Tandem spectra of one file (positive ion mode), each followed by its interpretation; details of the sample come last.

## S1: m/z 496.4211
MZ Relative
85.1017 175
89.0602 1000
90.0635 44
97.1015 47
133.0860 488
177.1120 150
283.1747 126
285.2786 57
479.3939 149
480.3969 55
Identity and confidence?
Tentatively 3,6,9,12,15,18-Hexaoxadotriacontan-1-ol, CCCCCCCCCCCCCCOCCOCCOCCOCCOCCOCCO or a related isomer (C26H54O7, [M+NH4]+). Class: Organooxygen compounds. tR 6.0 min.
Assigned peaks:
  479.3939 C26H55O7+ loss of NH3
  283.1747 C12H27O7+
  97.1015 C7H13+
  85.1017 C6H13+
Structure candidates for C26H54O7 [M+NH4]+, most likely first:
  3,6,9,12,15,18-Hexaoxadotriacontan-1-ol, CCCCCCCCCCCCCCOCCOCCOCCOCCOCCOCCO (0.59)
  not listed (0.41)

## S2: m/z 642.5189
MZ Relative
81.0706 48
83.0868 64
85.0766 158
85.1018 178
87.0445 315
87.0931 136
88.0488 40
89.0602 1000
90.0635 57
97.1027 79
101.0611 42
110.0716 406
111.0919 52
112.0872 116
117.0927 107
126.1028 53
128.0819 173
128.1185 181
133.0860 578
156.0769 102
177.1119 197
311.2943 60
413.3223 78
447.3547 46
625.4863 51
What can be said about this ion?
Fragments with one fitting formula: 156.0769 C6H10N3O2+, 133.0860 C6H13O3+, 128.1185 C6H14N3+, 128.0819 C5H10N3O+, 126.1028 C6H12N3+, 112.0872 C5H10N3+, 111.0919 C6H11N2+, 110.0716 C5H8N3+, 89.0602 C4H9O2+, 87.0445 C4H7O2+, 85.1018 C6H13+, 85.0766 C4H9N2+. Formula: undetermined. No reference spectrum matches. tR 6.0 min.

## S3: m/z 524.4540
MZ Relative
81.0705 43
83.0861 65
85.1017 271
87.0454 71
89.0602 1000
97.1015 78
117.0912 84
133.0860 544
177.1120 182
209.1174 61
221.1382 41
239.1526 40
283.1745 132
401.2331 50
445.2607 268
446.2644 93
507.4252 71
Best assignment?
Tentatively CCCCCCCCCCCCCCCCOCCOCCOCCOCCOCCOCCO or a related isomer (C28H58O7, [M+NH4]+). Class: Organooxygen compounds. tR 6.0 min.
Assigned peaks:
  507.4252 C28H59O7+ loss of NH3
  283.1745 C12H27O7+
  209.1174 C12H17O3+
  117.0912 C6H13O2+
  97.1015 C7H13+
  85.1017 C6H13+
  83.0861 C6H11+
  81.0705 C6H9+
Structure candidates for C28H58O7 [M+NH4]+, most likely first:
  CCCCCCCCCCCCCCCCOCCOCCOCCOCCOCCOCCO (0.45)
  not listed (0.55)

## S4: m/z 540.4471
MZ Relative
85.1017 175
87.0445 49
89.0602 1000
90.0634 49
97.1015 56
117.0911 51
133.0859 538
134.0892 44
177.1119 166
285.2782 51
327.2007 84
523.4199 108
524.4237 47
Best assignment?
Tentatively CCCCCCCCCCCCCCOCCOCCOCCOCCOCCOCCOCCO or a related isomer (C28H58O8, [M+NH4]+). Class: Organooxygen compounds. tR 6.0 min.
Assigned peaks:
  523.4199 C28H59O8+ loss of NH3
  327.2007 C14H31O8+
  285.2782 C18H37O2+
  117.0911 C6H13O2+
  97.1015 C7H13+
  87.0445 C4H7O2+
  85.1017 C6H13+
Structure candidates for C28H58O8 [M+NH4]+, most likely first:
  CCCCCCCCCCCCCCOCCOCCOCCOCCOCCOCCOCCO (0.53)
  not listed (0.47)

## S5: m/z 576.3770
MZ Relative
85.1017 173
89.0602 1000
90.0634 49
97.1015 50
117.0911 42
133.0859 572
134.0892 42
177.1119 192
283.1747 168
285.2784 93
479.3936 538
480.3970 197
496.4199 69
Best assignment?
Tentatively CCCCCCCCCCCCCCOCCOCCOCCOCCOCCOCCOS(=O)(=O)O or a related isomer (C26H54O10S, [M+NH4]+). Class: Organic sulfuric acids and derivatives. tR 6.0 min.
Assigned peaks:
  479.3936 C26H55O7+ loss of H3NO3S
  285.2784 C18H37O2+
  283.1747 C12H27O7+
  177.1119 C8H17O4+
  133.0859 C6H13O3+
  117.0911 C6H13O2+
  97.1015 C7H13+
  89.0602 C4H9O2+
  85.1017 C6H13+
Structure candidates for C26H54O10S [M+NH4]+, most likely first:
  CCCCCCCCCCCCCCOCCOCCOCCOCCOCCOCCOS(=O)(=O)O (0.54)
  not listed (0.46)

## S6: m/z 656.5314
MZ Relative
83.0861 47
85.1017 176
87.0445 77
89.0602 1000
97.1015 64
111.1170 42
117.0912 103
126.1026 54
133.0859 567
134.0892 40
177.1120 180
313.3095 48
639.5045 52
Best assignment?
Tentatively CCCCCCCCCCCCCCCCOCCOCCOCCOCCOCCOCCOCCOCCOCCO or a related isomer (C34H70O10, [M+NH4]+). Class: Organooxygen compounds. tR 6.0 min.
Assigned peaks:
  639.5045 C34H71O10+ loss of NH3
  313.3095 C20H41O2+
  117.0912 C6H13O2+
  111.1170 C8H15+
  97.1015 C7H13+
  87.0445 C4H7O2+
  85.1017 C6H13+
  83.0861 C6H11+
Structure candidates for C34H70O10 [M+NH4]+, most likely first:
  CCCCCCCCCCCCCCCCOCCOCCOCCOCCOCCOCCOCCOCCOCCO (0.66)
  not listed (0.34)

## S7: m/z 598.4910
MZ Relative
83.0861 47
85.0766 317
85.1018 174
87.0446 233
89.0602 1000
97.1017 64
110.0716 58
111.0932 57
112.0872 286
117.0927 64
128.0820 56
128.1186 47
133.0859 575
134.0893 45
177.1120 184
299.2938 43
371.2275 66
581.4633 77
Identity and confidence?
C31H68NO9+; most likely C31H64O9 as [M+NH4]+. No structure assigned. A better scan would help confirm this. tR 6.0 min.
Assigned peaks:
  581.4633 C31H65O9+ loss of NH3
  371.2275 C16H35O9+
  299.2938 C19H39O2+
  97.1017 C7H13+
  87.0446 C4H7O2+
  85.1018 C6H13+
  83.0861 C6H11+
Structure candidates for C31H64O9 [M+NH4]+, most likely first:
  CCCCCCCCCCCCCCCOCCOCCOCCOCCOCCOCCOCCOCCO (0.47)
  not listed (0.53)

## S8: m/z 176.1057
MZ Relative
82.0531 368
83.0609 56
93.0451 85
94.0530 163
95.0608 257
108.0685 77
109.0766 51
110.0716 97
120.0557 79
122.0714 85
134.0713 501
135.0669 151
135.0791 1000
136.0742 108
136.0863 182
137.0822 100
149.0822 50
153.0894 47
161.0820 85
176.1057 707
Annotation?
Fragments with one fitting formula: 161.0820 C8H9N4+, 149.0822 C7H9N4+, 137.0822 C6H9N4+, 134.0713 C7H8N3+, 122.0714 C6H8N3+, 120.0557 C6H6N3+, 110.0716 C5H8N3+, 109.0766 C6H9N2+. Formula: undetermined. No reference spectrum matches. tR 6.0 min.

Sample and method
Organism: Homo sapiens
Acquired on: Q Exactive
Preparation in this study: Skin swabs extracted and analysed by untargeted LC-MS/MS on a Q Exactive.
Material: skin swab
Study: MS Person Group 2
